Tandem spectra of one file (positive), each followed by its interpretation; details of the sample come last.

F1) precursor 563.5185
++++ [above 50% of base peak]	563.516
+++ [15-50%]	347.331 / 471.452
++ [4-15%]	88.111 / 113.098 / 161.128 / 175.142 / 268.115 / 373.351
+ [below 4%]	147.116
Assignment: By mass alone: 88.111 C5H14N+. Ranked ion formulas (unconfirmed): C35H67N2O3+ 0.10. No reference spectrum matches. Elutes at 541 s.

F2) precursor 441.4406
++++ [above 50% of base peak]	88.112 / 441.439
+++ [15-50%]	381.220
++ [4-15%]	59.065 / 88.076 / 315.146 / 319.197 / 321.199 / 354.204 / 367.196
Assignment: By mass alone: 88.112 C5H14N+, 88.076 C4H10NO+. Formula: undetermined. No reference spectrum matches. Elutes at 112 s.

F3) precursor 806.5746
++++ [above 50% of base peak]	806.564 [C46H81NO8P+ (precursor)]
++ [4-15%]	184.073 [C5H15NO4P+] / 665.449 / 763.427
+ [below 4%]	415.271 / 603.535 [C39H71O4+] / 621.542 [C39H73O5+ (C7H8NO3P lost)] / 665.528 [C40H74O5P+ (C6H7NO3 lost)] / 763.401 / 788.521
Assignment: C46H81NO8P+; most likely C46H80NO8P as [M+H]+. No structure assigned. This scan alone may not settle the call. Confidence 0.82. Elutes at 303 s.

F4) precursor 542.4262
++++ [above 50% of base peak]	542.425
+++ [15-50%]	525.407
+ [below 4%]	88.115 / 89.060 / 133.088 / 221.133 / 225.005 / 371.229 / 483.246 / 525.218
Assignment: Ion formula probably C27H60NO9+. Elutes at 85 s.

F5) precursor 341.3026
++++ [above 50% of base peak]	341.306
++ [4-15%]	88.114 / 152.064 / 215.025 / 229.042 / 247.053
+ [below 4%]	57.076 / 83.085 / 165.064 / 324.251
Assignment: Ion formula probably C21H41O3+. This scan alone may not settle the call. Elutes at 480 s.

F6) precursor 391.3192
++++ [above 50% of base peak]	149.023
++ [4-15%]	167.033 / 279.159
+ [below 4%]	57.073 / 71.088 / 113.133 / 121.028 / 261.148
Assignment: Ion formula probably C25H43O3+. This scan alone may not settle the call. Elutes at 230 s.

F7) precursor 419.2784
++++ [above 50% of base peak]	419.277 [C25H39O5+ (precursor)]
++ [4-15%]	149.023 [C8H5O3+]
+ [below 4%]	59.069 / 71.087 [C5H11+] / 85.111 / 88.117 / 293.175 [C17H25O4+ (C8H14O lost)] / 402.243
Assignment: Ion formula probably C25H39O5+. Confidence 0.72. Elutes at 94 s.

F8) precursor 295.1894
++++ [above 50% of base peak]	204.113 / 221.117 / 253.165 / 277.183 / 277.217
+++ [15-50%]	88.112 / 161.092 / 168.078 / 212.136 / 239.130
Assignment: By mass alone: 88.112 C5H14N+. Formula: undetermined. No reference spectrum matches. Elutes at 301 s.

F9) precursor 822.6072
++++ [above 50% of base peak]	184.074 [C5H15NO4P+] / 637.551
+++ [15-50%]	681.522 [C40H74O6P+ (C7H11NO2 lost)] / 764.526 [C43H75NO8P+ (C4H10 lost)]
++ [4-15%]	386.275 / 623.503 / 707.537 [C42H76O6P+ (C5H9NO2 lost)] / 805.537
+ [below 4%]	398.265 / 819.960
Assignment: Ion formula probably C47H85NO8P+. Elutes at 362 s.

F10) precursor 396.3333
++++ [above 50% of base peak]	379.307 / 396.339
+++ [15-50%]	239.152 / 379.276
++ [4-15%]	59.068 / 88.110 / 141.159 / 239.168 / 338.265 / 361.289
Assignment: Neutral losses: NH3 to 379.307. Formula: undetermined. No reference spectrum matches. Elutes at 74 s.

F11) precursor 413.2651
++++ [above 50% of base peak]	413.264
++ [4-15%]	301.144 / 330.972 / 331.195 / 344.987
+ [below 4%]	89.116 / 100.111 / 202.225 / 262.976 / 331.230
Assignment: By mass alone: 100.111 C6H14N+. Formula: undetermined. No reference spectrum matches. Elutes at 25 s.

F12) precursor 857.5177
++++ [above 50% of base peak]	623.504 / 857.505
++ [4-15%]	517.472 / 518.478 / 672.501 [C41H68O7+•] / 716.476 / 770.469 / 797.481 / 814.452 / 840.508 [C43H78NaO12P+•]
Assignment: Probably PI 34:2, C43H79O13P, as [M+Na]+. This ion alone may not settle the call. Confidence 0.79. Elutes at 321 s.

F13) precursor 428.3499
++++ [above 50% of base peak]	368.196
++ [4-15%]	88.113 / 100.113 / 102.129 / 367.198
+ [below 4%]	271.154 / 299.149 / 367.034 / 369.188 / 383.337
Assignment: By mass alone: 100.113 C6H14N+, 88.113 C5H14N+. Formula: undetermined. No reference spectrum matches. Elutes at 96 s.

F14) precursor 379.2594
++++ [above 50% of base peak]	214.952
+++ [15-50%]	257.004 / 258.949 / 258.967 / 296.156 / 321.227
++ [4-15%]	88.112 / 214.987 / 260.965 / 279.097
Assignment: Ion formula probably C24H36NaO2+. This ion alone may not settle the call. Elutes at 139 s.

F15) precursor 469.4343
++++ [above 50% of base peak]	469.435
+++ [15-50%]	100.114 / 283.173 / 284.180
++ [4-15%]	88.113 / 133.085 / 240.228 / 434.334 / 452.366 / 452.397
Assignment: By mass alone: 88.113 C5H14N+. Formula: undetermined. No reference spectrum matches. Elutes at 113 s.

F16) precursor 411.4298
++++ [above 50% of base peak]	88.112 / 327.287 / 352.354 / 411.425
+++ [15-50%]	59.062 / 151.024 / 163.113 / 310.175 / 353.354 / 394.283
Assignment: By mass alone: 88.112 C5H14N+. Formula: undetermined. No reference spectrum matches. Elutes at 325 s.

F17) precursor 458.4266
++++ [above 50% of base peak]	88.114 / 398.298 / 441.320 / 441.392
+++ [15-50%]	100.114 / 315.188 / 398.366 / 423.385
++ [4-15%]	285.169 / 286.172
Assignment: Formula: undetermined. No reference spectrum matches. Elutes at 284 s.

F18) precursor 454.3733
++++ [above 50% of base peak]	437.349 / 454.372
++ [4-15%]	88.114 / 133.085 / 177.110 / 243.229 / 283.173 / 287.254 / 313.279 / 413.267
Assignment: Neutral losses: NH3 to 437.349. Formula: undetermined. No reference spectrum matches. Elutes at 83 s.

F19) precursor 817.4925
++++ [above 50% of base peak]	817.495 [C44H75NaO10P+ (precursor)]
++ [4-15%]	645.481
+ [below 4%]	195.007 / 195.028 [C9H7O5+] / 489.241 / 517.471 / 645.512 / 719.474 / 799.575 / 800.585
Assignment: Ion formula probably C44H75NaO10P+. Elutes at 313 s.

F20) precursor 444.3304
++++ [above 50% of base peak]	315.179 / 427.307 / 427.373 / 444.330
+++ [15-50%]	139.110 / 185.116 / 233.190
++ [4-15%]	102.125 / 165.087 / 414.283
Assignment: Ion formula probably C24H46NO6+. The call may need more than this one scan. Elutes at 505 s.

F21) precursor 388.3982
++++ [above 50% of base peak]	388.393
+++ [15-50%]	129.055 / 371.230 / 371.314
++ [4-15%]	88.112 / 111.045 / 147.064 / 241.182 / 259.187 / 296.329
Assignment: By mass alone: 129.055 C6H9O3+, 88.112 C5H14N+. Formula: undetermined. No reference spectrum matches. Elutes at 214 s.

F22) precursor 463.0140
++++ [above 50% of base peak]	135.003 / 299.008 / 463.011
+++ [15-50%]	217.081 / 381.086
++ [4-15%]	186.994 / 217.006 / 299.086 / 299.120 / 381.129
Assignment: Ranked ion formulas (unconfirmed): C11H17N2O14P2+ 0.12. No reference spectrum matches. Elutes at 23 s.

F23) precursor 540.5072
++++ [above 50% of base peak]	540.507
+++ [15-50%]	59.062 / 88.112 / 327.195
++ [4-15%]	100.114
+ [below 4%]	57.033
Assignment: By mass alone: 88.112 C5H14N+, 57.033 C3H5O+. Formula: undetermined. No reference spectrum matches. Elutes at 330 s.

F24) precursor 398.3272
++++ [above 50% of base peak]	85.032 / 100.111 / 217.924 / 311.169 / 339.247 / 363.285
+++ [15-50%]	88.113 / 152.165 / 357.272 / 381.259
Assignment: By mass alone: 100.111 C6H14N+, 88.113 C5H14N+. Formula: undetermined. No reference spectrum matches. Elutes at 94 s.

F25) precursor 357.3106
++++ [above 50% of base peak]	357.310 [C20H41N2O3+ (precursor)]
+++ [15-50%]	240.233 [C15H30NO+ (C5H11NO2 lost)] / 242.245
++ [4-15%]	88.078 / 88.113 [C5H14N+] / 116.070 [C5H10NO2+] / 339.276
+ [below 4%]	118.084 / 130.890 / 340.361
Assignment: Ion formula probably C20H41N2O3+. Confidence 0.66. Elutes at 138 s.

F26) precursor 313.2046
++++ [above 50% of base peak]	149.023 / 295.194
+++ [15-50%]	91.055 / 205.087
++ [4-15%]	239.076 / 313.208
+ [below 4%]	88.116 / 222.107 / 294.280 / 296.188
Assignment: Neutral losses: H2O to 295.194. By mass alone: 91.055 C7H7+. Often a marker: 91.055 (benzyl or tropylium); isomers are possible. Formula: undetermined. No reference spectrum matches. Elutes at 135 s.

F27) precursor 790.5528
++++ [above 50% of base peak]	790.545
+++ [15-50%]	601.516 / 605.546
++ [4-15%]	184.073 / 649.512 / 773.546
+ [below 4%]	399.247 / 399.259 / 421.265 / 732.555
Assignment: A weak lead: PS 36:2, C42H78NO10P, [M+H]+. What was isolated is the M+2 isotope of that ion. Confidence 0.65. Elutes at 333 s.

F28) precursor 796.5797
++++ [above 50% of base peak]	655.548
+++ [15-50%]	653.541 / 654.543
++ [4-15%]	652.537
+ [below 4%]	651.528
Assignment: Ion formula probably C45H83NO8P+. This scan alone may not settle the call. Elutes at 412 s.

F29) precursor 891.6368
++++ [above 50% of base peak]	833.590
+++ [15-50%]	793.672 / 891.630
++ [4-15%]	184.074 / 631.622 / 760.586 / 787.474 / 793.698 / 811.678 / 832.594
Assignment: Ion formula probably C48H92NO11S+. What was isolated is the M+1 isotope of that ion. Elutes at 393 s.

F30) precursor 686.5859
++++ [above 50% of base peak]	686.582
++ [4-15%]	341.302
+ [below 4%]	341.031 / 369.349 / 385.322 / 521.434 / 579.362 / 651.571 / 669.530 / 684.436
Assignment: Ion formula C42H81KNO3+; adduct and structure open. This ion alone may not settle the call. Elutes at 509 s.

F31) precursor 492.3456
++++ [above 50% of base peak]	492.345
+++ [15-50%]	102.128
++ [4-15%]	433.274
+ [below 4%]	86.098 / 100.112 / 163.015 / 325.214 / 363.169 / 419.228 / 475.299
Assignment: Neutral losses: C3H9N to 433.274. Ranked ion formulas (unconfirmed): C25H51NO6P+ 0.60. The first would be C25H50NO6P as [M+H]+. Under C25H51NO6P+: main product ions: 433.274 C22H42O6P+, 325.214 C15H34O5P+, 163.015 C5H8O4P+, 102.128 C6H16N+, 100.112 C6H14N+. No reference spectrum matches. Elutes at 180 s.

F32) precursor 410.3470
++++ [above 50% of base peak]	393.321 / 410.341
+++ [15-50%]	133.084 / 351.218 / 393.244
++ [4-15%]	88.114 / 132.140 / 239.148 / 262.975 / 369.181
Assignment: Neutral losses: NH3 to 393.321. Ranked ion formulas (unconfirmed): C25H48NOS+ 0.10. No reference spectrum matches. Elutes at 92 s.

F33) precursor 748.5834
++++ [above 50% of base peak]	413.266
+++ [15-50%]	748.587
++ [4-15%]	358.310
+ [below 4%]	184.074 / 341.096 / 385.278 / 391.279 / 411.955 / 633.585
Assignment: Ranked ion formulas (unconfirmed): C41H83NO8P+ 0.56. The first would be C41H82NO8P as [M+H]+. Under C41H83NO8P+: fragments: 413.266 C19H42O7P+, 358.310 C24H40NO+. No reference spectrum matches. Elutes at 230 s.

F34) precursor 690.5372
++++ [above 50% of base peak]	690.540 [C38H77NO7P+ (precursor)]
+++ [15-50%]	184.074 [C5H15NO4P+] / 549.487 [C35H65O4+ (C3H12NO3P lost)]
++ [4-15%]	575.503 [C37H67O4+ (CH10NO3P lost)] / 578.521
+ [below 4%]	86.098 / 125.001 / 239.230 / 434.310 / 673.472
Assignment: Probably PC O-30:1, C38H76NO7P, as [M+H]+. Confidence 0.87. Elutes at 360 s.

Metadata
Organism: Mus musculus
Health: control
Enos background: +/+
Genotype: db/m
Material: retina
Study: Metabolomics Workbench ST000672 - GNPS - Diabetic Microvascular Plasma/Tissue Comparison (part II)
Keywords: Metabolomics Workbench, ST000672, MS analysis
